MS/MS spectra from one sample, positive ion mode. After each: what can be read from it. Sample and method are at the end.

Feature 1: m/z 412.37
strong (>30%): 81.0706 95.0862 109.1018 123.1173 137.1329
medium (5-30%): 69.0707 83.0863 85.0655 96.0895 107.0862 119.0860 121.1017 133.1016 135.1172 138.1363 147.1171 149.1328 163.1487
By mass alone: 137.1329 C10H17+, 119.0860 C9H11+, 109.1018 C8H13+, 107.0862 C8H11+, 95.0862 C7H11+, 85.0655 C5H9O+, 83.0863 C6H11+, 81.0706 C6H9+, 69.0707 C5H9+. RT 7.8 min.

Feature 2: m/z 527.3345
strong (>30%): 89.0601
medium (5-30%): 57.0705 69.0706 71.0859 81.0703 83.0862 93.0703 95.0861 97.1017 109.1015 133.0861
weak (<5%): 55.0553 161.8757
By mass alone: 109.1015 C8H13+, 97.1017 C7H13+, 95.0861 C7H11+, 93.0703 C7H9+, 89.0601 C4H9O2+, 83.0862 C6H11+, 81.0703 C6H9+, 71.0859 C5H11+, 69.0706 C5H9+, 57.0705 C4H9+. RT 7.9 min.

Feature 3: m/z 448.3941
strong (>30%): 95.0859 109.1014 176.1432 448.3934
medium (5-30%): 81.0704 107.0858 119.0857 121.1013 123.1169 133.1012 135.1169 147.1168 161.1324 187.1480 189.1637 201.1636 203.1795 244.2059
By mass alone: 119.0857 C9H11+, 109.1014 C8H13+, 107.0858 C8H11+, 95.0859 C7H11+, 81.0704 C6H9+. RT 7.9 min.

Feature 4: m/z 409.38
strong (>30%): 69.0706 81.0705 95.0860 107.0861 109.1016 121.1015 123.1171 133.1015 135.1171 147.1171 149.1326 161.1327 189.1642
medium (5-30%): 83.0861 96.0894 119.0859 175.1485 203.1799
By mass alone: 119.0859 C9H11+, 109.1016 C8H13+, 107.0861 C8H11+, 95.0860 C7H11+, 83.0861 C6H11+, 81.0705 C6H9+, 69.0706 C5H9+. RT 7.8 min.

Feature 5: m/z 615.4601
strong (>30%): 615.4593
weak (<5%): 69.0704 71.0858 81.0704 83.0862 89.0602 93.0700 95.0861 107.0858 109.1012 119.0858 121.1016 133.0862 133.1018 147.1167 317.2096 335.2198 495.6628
By mass alone: 119.0858 C9H11+, 109.1012 C8H13+, 107.0858 C8H11+, 95.0861 C7H11+, 93.0700 C7H9+, 89.0602 C4H9O2+, 83.0862 C6H11+, 81.0704 C6H9+, 71.0858 C5H11+, 69.0704 C5H9+. RT 7.8 min.

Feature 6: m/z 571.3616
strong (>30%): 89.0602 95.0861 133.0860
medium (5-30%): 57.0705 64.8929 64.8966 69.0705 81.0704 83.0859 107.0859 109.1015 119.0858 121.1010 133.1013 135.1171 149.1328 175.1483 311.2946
By mass alone: 119.0858 C9H11+, 109.1015 C8H13+, 107.0859 C8H11+, 95.0861 C7H11+, 89.0602 C4H9O2+, 83.0859 C6H11+, 81.0704 C6H9+, 69.0705 C5H9+, 57.0705 C4H9+. RT 7.9 min.

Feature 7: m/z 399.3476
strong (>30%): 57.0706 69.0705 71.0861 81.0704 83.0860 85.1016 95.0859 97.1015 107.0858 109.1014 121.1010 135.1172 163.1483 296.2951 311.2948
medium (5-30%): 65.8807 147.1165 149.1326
By mass alone: 109.1014 C8H13+, 107.0858 C8H11+, 97.1015 C7H13+, 95.0859 C7H11+, 85.1016 C6H13+, 83.0860 C6H11+, 81.0704 C6H9+, 71.0861 C5H11+, 69.0705 C5H9+, 57.0706 C4H9+. RT 7.9 min.

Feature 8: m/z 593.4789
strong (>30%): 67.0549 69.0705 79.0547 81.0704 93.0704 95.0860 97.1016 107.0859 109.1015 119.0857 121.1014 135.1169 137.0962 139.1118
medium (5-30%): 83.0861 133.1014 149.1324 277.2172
By mass alone: 119.0857 C9H11+, 109.1015 C8H13+, 107.0859 C8H11+, 97.1016 C7H13+, 95.0860 C7H11+, 93.0704 C7H9+, 83.0861 C6H11+, 81.0704 C6H9+, 79.0547 C6H7+, 69.0705 C5H9+, 67.0549 C5H7+. RT 7.8 min.

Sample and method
Organism or sample type: Euphorbiaceae
Mass spectrometer: Q-Exactive Plus
Preparation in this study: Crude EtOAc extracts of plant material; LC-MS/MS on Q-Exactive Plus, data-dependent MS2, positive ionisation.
Method: Q-Exactive Plus, ddMS2, positive mode
Setting: New Caledonia
Extract: ethyl acetate
Material: plant crude extract
Data set: New Caledonian Euphorbiaceae part2
